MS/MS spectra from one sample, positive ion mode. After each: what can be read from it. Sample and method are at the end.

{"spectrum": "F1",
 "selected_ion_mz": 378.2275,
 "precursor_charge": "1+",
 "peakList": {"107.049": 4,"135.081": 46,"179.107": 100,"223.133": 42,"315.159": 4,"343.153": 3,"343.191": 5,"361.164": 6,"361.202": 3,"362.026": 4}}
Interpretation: Likely CC(C)(c1ccc(OCCO)cc1)c1ccc(OCCOCCO)cc1 (C21H28O5, [M+NH4]+). Class: Benzene and substituted derivatives. Confidence 0.80. Eluted at 8.0 min.
Ranked candidates for C21H28O5 [M+NH4]+: CC(C)(c1ccc(OCCO)cc1)c1ccc(OCCOCCO)cc1: 0.80 | something else: 0.20
Peak assignments: 135.081 = C9H11O+ | 179.107 = C11H15O2+ (piece *C(C)(C)c1ccc(OCCO)cc1) | 223.133 = C13H19O3+ (piece *C(C)(C)c1ccc(OCCOCCO)cc1) | 343.191 = C21H27O4+

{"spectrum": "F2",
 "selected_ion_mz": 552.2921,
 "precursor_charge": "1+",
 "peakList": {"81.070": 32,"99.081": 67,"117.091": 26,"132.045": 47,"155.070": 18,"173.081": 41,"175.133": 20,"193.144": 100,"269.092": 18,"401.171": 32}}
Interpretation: Tentative composition C27H42N3O9+. Confidence 0.69. Eluted at 7.2 min.
Peak assignments: 81.070 = C6H9+ | 99.081 = C6H11O+ | 117.091 = C6H13O2+ | 132.045 = C8H6NO+ | 155.070 = C8H11O3+ | 173.081 = C8H13O4+ | 175.133 = C9H19O3+ | 193.144 = C9H21O4+ | 269.092 = C15H13N2O3+

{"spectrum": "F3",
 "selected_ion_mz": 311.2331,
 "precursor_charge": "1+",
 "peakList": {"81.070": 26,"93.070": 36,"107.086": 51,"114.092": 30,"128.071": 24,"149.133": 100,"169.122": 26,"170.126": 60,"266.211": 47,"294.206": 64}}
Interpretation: Tentative composition C17H31N2O3+. Confidence 0.84. Eluted at 6.6 min.
Peak assignments: 81.070 = C6H9+ | 93.070 = C7H9+ | 107.086 = C8H11+ | 114.092 = C6H12NO+ | 128.071 = C6H10NO2+ | 149.133 = C11H17+ | 169.122 = C10H17O2+ | 266.211 = C16H28NO2+ | 294.206 = C17H28NO3+

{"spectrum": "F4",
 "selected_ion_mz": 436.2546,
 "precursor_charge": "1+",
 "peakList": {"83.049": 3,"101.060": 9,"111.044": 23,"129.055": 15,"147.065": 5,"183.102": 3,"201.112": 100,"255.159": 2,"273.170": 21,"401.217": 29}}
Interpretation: [M+NH4]+ of C20H34O9; probably (AA-BD)2 linear, O=C(O)CCCCC(=O)OCCCCOC(=O)CCCCC(=O)OCCCCO or a near isomer. Confidence 0.72. Eluted at 7.6 min.
Ranked candidates for C20H34O9 [M+NH4]+: (AA-BD)2 linear, O=C(O)CCCCC(=O)OCCCCOC(=O)CCCCC(=O)OCCCCO: 0.11 | O=C(O)CCCCC(=O)OCCCCOCCCCOC(=O)CCCCC(=O)O (in silico): 0.03 | something else: 0.86
Peak assignments: 101.060 = C5H9O2+ | 111.044 = C6H7O2+ | 129.055 = C6H9O3+ | 147.065 = C6H11O4+ | 201.112 = C10H17O4+ | 273.170 = C14H25O5+ | 401.217 = C20H33O8+

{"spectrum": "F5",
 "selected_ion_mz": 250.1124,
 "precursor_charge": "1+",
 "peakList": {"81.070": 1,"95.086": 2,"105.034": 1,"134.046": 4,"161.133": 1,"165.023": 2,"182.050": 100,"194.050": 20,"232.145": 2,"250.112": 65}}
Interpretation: [M+H]+ of C11H15N5S; best candidate, uncertain: N-(3-methylbut-2-enyl)-2-methylsulfanyl-7H-purin-6-amine, CSc1nc(NCC=C(C)C)c2[nH]cnc2n1. Confidence 0.61. Eluted at 7.0 min.
Ranked candidates for C11H15N5S [M+H]+: N-(3-methylbut-2-enyl)-2-methylsulfanyl-7H-purin-6-amine, CSc1nc(NCC=C(C)C)c2[nH]cnc2n1: 0.61 | something else: 0.39
Peak assignments: 182.050 = C6H8N5S+ | 194.050 = C7H8N5S+ | 250.112 = C11H16N5S+ (precursor)

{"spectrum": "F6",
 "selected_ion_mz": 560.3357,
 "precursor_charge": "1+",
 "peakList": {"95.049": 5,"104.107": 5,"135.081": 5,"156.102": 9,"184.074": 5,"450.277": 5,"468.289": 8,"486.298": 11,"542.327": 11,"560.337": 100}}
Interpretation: Small ions: 156.102 C8H14NO2+, 135.081 C9H11O+, 104.107 C5H14NO+, 95.049 C6H7O+. No formula scored well. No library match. Eluted at 7.3 min.

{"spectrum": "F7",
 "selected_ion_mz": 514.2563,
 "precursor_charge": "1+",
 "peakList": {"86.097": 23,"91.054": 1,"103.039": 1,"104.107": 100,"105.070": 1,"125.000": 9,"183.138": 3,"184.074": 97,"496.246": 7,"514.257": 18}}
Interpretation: Tentative formulas, best first: C25H41NO8P+ (100% of fragment height); C30H37NNaO5+ (100% of fragment height). Top candidate: [M+H]+ of C25H40NO8P. Under C25H41NO8P+: assigned ions: 496.246 C25H39NO7P+, 184.074 C5H15NO4P+, 125.000 C2H6O4P+, 104.107 C5H14NO+, 86.097 C5H12N+. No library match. Eluted at 7.2 min.

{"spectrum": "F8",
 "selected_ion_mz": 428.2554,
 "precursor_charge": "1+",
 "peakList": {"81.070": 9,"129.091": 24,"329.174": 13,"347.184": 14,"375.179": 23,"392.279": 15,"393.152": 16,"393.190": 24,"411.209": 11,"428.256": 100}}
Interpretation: Neutral losses: HCl to 392.279. Small ions: 129.091 C7H13O2+, 81.070 C6H9+. No formula scored well. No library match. Eluted at 6.5 min.

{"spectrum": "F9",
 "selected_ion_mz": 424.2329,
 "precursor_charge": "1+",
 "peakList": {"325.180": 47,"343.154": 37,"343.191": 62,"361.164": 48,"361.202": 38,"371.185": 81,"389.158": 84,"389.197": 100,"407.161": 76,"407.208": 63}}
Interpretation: C22H34NO7+; most likely C22H30O7 as [M+NH4]+. No structure assigned. Confidence 0.87. Eluted at 6.8 min.
Peak assignments: 325.180 = C21H25O3+ | 343.154 = C20H23O5+ | 343.191 = C21H27O4+ | 361.164 = C20H25O6+ | 361.202 = C21H29O5+ | 371.185 = C22H27O5+ | 389.197 = C22H29O6+ | 407.208 = C22H31O7+

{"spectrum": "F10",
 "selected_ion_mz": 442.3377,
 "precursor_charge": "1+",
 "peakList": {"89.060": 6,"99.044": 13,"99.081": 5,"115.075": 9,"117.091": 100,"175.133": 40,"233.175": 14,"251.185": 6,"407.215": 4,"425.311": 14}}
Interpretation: Likely PPG (7), CC(O)COC(C)COC(C)COC(C)COC(C)COC(C)COC(C)CO (C21H44O8, [M+NH4]+). Class: Organooxygen compounds. Confidence 0.74. Eluted at 6.9 min.
Ranked candidates for C21H44O8 [M+NH4]+: PPG (7), CC(O)COC(C)COC(C)COC(C)COC(C)COC(C)COC(C)CO: 0.74 | CC(O)COCC(C)OCC(C)OCC(C)OCC(C)OCC(C)OCC(C)O: 0.04 | something else: 0.22
Peak assignments: 89.060 = C4H9O2+ (piece *COC(C)CO) | 99.044 = C5H7O2+ | 99.081 = C6H11O+ | 115.075 = C6H11O2+ | 117.091 = C6H13O2+ | 175.133 = C9H19O3+ | 233.175 = C12H25O4+ | 251.185 = C12H27O5+ | 425.311 = C21H45O8+

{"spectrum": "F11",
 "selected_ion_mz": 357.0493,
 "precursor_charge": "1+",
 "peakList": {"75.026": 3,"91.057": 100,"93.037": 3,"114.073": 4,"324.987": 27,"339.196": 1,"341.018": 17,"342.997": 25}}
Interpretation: Tentative formulas, best first: C15H18ClN2O2S2+ (57% of fragment height). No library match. Eluted at 8.0 min.

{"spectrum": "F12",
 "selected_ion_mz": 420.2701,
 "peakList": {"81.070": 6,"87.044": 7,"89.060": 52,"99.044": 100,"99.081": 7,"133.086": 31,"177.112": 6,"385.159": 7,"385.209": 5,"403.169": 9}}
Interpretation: Small ions: 133.086 C6H13O3+, 99.081 C6H11O+, 99.044 C5H7O2+, 89.060 C4H9O2+, 87.044 C4H7O2+, 81.070 C6H9+. No formula scored well. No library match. Eluted at 6.9 min.

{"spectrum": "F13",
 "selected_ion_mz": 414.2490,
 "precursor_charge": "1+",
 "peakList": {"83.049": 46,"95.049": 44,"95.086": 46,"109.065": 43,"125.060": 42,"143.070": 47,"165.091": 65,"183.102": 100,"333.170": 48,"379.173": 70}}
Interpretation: C21H36NO7+; most likely C21H35NO7 as [M+H]+. No structure assigned. Confidence 0.85. Eluted at 6.8 min.
Peak assignments: 83.049 = C5H7O+ | 95.049 = C6H7O+ | 95.086 = C7H11+ | 109.065 = C7H9O+ | 125.060 = C7H9O2+ | 143.070 = C7H11O3+ | 165.091 = C10H13O2+ | 183.102 = C10H15O3+ | 333.170 = C19H25O5+

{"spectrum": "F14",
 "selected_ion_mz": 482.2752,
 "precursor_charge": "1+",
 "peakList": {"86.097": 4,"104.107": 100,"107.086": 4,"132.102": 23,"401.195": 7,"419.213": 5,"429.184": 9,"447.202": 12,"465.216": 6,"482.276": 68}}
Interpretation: Tentative composition C25H40NO8+. Confidence 0.84. Eluted at 6.6 min.
Peak assignments: 86.097 = C5H12N+ | 104.107 = C5H14NO+ | 107.086 = C8H11+ | 132.102 = C6H14NO2+ | 482.276 = C25H40NO8+ (precursor)

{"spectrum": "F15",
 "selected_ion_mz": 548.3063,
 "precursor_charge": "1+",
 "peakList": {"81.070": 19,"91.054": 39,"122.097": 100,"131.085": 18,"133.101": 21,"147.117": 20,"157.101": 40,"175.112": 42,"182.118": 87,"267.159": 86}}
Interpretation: Tentative composition C26H46NO11+. Confidence 0.84. Eluted at 7.4 min.
Peak assignments: 81.070 = C6H9+ | 91.054 = C7H7+ | 131.085 = C10H11+ | 133.101 = C10H13+ | 147.117 = C11H15+ | 157.101 = C12H13+ | 175.112 = C12H15O+ | 182.118 = C10H16NO2+ | 267.159 = C15H23O4+

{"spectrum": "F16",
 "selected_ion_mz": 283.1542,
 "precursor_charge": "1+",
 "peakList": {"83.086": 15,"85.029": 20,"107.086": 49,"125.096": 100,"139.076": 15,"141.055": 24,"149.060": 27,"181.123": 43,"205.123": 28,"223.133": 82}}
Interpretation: C15H23O5+; most likely C15H22O5 as [M+H]+. No structure assigned. Confidence 0.89. Eluted at 7.9 min.
Peak assignments: 83.086 = C6H11+ | 85.029 = C4H5O2+ | 107.086 = C8H11+ | 125.096 = C8H13O+ | 139.076 = C8H11O2+ | 141.055 = C7H9O3+ | 149.060 = C9H9O2+ | 181.123 = C11H17O2+ | 205.123 = C13H17O2+ | 223.133 = C13H19O3+

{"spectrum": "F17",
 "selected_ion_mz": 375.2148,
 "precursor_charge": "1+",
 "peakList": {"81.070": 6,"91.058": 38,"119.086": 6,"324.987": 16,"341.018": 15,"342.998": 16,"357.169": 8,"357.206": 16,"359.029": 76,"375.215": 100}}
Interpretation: Likely siloxane background ion. Confidence 0.95. Eluted at 7.7 min.

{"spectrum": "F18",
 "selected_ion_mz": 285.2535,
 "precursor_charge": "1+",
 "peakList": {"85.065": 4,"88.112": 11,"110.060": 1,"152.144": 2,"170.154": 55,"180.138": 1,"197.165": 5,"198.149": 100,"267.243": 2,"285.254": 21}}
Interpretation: [M+H]+ of C16H32N2O2; best candidate, uncertain: N,N'-dipentylhexanediamide, CCCCCNC(=O)CCCCC(=O)NCCCCC. Class: Fatty Acyls. Confidence 0.59. Eluted at 8.0 min.
Ranked candidates for C16H32N2O2 [M+H]+: N,N'-dipentylhexanediamide, CCCCCNC(=O)CCCCC(=O)NCCCCC: 0.59 | N,N'-bis(3-methylbutyl)hexanediamide, CC(C)CCNC(=O)CCCCC(=O)NCCC(C)C: 0.06 | something else: 0.35
Peak assignments: 88.112 = C5H14N+ | 170.154 = C10H20NO+ | 197.165 = C11H21N2O+ | 198.149 = C11H20NO2+ | 285.254 = C16H33N2O2+ (precursor)

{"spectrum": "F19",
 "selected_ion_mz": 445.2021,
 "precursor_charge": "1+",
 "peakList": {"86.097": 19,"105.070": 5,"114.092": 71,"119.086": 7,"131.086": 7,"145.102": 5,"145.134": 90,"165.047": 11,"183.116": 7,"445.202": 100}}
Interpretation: Small ions: 145.134 C7H17N2O+, 131.086 C10H11+, 119.086 C9H11+, 114.092 C6H12NO+, 105.070 C8H9+, 86.097 C5H12N+. No formula scored well. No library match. Eluted at 6.9 min.

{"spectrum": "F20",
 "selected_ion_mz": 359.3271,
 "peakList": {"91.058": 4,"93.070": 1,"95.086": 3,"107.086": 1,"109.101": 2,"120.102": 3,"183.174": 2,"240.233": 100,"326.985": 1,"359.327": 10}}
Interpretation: Tentatively CCCCCCCCCCCC(=O)NCCC[N+](C)(C)CC(O)CO or a related isomer (C20H43N2O3, [M]+). Class: Fatty Acyls. Confidence 0.57. Eluted at 7.7 min.
Ranked candidates for C20H43N2O3 [M]+: CCCCCCCCCCCC(=O)NCCC[N+](C)(C)CC(O)CO: 0.57 | something else: 0.43
Peak assignments: 240.233 = C15H30NO+ | 359.327 = C20H43N2O3+ (precursor)

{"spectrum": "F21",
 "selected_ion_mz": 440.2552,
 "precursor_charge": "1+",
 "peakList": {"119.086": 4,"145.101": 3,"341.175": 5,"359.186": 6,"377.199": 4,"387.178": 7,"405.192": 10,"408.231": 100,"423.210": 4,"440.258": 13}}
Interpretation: Tentative composition C25H34N3O4+. This spectrum alone may not be enough to confirm it. Eluted at 6.8 min.

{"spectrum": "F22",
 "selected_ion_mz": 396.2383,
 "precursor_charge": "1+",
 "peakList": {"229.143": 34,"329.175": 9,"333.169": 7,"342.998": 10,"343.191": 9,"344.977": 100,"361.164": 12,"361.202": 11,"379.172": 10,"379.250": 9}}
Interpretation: Tentative composition C21H34NO6+. Some main peaks are unassigned, so the spectrum may be mixed. Eluted at 7.5 min.

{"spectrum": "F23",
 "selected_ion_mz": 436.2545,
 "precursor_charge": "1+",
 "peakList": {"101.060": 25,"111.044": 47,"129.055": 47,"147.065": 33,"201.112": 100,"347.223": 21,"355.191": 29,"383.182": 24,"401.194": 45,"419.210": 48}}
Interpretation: Tentative composition C20H38NO9+. Confidence 0.57. Eluted at 7.3 min.
Peak assignments: 101.060 = C5H9O2+ | 111.044 = C6H7O2+ | 129.055 = C6H9O3+ | 147.065 = C6H11O4+ | 201.112 = C10H17O4+

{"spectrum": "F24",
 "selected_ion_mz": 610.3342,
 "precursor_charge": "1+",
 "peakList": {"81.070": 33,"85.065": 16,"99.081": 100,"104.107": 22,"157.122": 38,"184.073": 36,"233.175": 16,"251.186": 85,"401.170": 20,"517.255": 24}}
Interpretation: Tentative formulas, best first: C30H48N3O10+ (95% of fragment height). Under C30H48N3O10+: fragments: 517.255 C27H37N2O8+, 251.186 C12H27O5+, 233.175 C12H25O4+, 157.122 C9H17O2+, 104.107 C5H14NO+, 99.081 C6H11O+, 85.065 C5H9O+, 81.070 C6H9+. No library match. Eluted at 7.8 min.

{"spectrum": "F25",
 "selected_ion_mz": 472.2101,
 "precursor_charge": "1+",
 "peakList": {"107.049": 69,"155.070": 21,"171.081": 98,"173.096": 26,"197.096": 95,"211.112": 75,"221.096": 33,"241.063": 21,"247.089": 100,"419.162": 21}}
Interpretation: Tentative composition C23H35ClNO7+. Confidence 0.65. Eluted at 7.5 min.
Peak assignments: 107.049 = C7H7O+ | 155.070 = C8H11O3+ | 171.081 = C12H11O+ | 173.096 = C12H13O+ | 197.096 = C14H13O+ | 211.112 = C15H15O+ | 221.096 = C16H13O+ | 241.063 = C12H14ClO3+ | 247.089 = C15H16ClO+ | 419.162 = C23H28ClO5+

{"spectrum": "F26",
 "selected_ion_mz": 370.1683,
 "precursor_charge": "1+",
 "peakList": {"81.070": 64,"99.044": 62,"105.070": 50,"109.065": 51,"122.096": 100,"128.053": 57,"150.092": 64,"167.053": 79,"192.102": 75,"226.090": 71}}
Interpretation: C18H28NO5S+; most likely C18H27NO5S as [M+H]+. No structure assigned. Confidence 0.73. Eluted at 8.0 min.
Peak assignments: 81.070 = C6H9+ | 99.044 = C5H7O2+ | 105.070 = C8H9+ | 109.065 = C7H9O+ | 122.096 = C8H12N+ | 128.053 = C6H10NS+ | 150.092 = C9H12NO+ | 167.053 = C9H11OS+ | 192.102 = C11H14NO2+ | 226.090 = C11H16NO2S+

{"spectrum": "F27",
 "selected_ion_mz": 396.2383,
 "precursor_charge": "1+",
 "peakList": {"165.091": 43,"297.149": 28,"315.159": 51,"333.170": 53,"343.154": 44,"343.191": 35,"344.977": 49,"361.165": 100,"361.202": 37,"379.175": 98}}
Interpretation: C21H34NO6+; most likely C21H30O6 as [M+NH4]+. No structure assigned. Confidence 0.95. Eluted at 6.8 min.
Peak assignments: 165.091 = C10H13O2+ | 297.149 = C19H21O3+ | 315.159 = C19H23O4+ | 333.170 = C19H25O5+ | 343.191 = C21H27O4+ | 361.202 = C21H29O5+

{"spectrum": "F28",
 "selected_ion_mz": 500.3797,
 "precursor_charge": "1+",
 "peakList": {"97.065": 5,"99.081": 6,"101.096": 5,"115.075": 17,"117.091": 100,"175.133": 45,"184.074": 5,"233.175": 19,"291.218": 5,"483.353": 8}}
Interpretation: Likely PPG (8), CC(O)COC(C)COC(C)COC(C)COC(C)COC(C)COC(C)COC(C)CO (C24H50O9, [M+NH4]+). Class: Organooxygen compounds. Confidence 0.75. Eluted at 7.7 min.
Ranked candidates for C24H50O9 [M+NH4]+: PPG (8), CC(O)COC(C)COC(C)COC(C)COC(C)COC(C)COC(C)COC(C)CO: 0.75 | OCCCOCCCOCCCOCCCOCCCOCCCOCCCOCCCO: 0.05 | CC(O)COC(C)COC(C)COC(C)COCC(C)OCC(C)OCC(C)OCC(C)O: 0.04 | something else: 0.16
Peak assignments: 97.065 = C6H9O+ | 99.081 = C6H11O+ | 101.096 = C6H13O+ | 115.075 = C6H11O2+ | 117.091 = C6H13O2+ | 175.133 = C9H19O3+ | 233.175 = C12H25O4+ | 483.353 = C24H51O9+

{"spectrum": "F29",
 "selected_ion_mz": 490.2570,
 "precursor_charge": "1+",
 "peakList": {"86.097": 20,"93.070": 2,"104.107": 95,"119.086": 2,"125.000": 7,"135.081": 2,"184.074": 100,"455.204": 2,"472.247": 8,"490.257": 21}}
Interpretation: Tentative formulas, best first: C23H41NO8P+ (97% of fragment height). Top candidate: [M+H]+ of C23H40NO8P. Under C23H41NO8P+: fragments: 472.247 C23H39NO7P+, 184.074 C5H15NO4P+, 125.000 C2H6O4P+, 104.107 C5H14NO+, 86.097 C5H12N+. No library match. Eluted at 6.7 min.

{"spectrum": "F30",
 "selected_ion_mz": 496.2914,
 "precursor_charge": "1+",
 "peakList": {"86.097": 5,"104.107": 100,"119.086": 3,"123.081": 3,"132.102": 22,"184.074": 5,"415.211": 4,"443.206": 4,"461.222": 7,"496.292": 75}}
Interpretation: Tentative formulas, best first: C26H42NO8+ (71% of fragment height). Under C26H42NO8+: main product ions: 132.102 C6H14NO2+, 104.107 C5H14NO+, 86.097 C5H12N+. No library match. Eluted at 7.1 min.

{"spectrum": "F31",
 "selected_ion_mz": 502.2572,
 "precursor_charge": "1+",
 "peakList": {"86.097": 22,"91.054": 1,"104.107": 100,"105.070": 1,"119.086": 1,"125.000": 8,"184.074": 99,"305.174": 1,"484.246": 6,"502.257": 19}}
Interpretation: C24H41NO8P+; most likely C24H40NO8P as [M+H]+. No structure assigned. Class: Glycerophospholipids. Confidence 0.75. Eluted at 6.9 min.
Peak assignments: 86.097 = C5H12N+ | 104.107 = C5H14NO+ | 125.000 = C2H6O4P+ | 184.074 = C5H15NO4P+ | 484.246 = C24H39NO7P+ | 502.257 = C24H41NO8P+ (precursor)

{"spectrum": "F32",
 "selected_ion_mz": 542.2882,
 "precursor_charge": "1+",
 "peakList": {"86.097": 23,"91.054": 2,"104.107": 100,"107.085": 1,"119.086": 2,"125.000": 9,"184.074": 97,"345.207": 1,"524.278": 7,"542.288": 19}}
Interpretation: Tentative formulas, best first: C27H45NO8P+ (98% of fragment height). Under C27H45NO8P+: fragment formulas: 524.278 C27H43NO7P+, 184.074 C5H15NO4P+, 125.000 C2H6O4P+, 104.107 C5H14NO+, 86.097 C5H12N+. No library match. Eluted at 7.9 min.

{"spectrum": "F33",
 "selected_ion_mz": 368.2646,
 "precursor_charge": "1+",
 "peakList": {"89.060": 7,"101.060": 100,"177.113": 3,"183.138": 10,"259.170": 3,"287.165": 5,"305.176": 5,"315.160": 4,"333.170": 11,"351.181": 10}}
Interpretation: C17H38NO7+; most likely C17H34O7 as [M+NH4]+. No structure assigned. Confidence 0.89. Eluted at 7.1 min.
Peak assignments: 89.060 = C4H9O2+ | 101.060 = C5H9O2+ | 183.138 = C11H19O2+

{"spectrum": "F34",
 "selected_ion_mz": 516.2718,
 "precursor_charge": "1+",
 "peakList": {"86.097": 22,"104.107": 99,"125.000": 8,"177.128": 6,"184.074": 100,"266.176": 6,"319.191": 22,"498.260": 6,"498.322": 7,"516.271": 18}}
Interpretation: A weak lead: LPC 17:5;O, C25H42NO8P, [M+H]+. Confidence 0.73. Eluted at 7.3 min.
Peak assignments: 86.097 = C5H12N+ | 104.107 = C5H14NO+ | 125.000 = C2H6O4P+ | 177.128 = C12H17O+ | 184.074 = C5H15NO4P+ | 266.176 = C15H24NO3+ | 319.191 = C19H27O4+ | 516.271 = C25H43NO8P+ (precursor)

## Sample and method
Source given for the study: Ocean Environmental Samples
MS platform: Q Exactive
Study design: Environmental ocean samples from the California Current Ecosystem P2107 cruise were analysed by untargeted LC-MS as part of a colimitation study. Runs include field samples, blanks, pooled QC and domoic acid-related standards.
Sample: method: Q Exactive
Dataset: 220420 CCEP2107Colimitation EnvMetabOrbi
Keywords: Ocean
